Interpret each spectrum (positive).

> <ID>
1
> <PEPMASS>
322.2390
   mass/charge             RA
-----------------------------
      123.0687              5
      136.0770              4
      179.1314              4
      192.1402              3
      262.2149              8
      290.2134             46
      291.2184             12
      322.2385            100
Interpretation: Ion formula C19H32NO3+; adduct and structure open. Observed at 4.8 min.

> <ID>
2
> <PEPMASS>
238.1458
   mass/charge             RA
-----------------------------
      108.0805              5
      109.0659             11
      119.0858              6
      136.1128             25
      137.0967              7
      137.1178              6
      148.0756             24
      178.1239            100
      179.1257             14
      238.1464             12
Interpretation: Best ion formula, uncertain: C13H20NO3+. This scan alone may not settle the call. Observed at 4.9 min.

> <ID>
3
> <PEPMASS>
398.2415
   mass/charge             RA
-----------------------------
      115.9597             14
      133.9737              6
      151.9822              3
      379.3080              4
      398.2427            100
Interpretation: Ion formula C21H33N3NaO3+; adduct and structure open. Another ion of the same compound would help confirm this. Observed at 5.6 min.

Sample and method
Species: Mus musculus
MS platform: impact
Study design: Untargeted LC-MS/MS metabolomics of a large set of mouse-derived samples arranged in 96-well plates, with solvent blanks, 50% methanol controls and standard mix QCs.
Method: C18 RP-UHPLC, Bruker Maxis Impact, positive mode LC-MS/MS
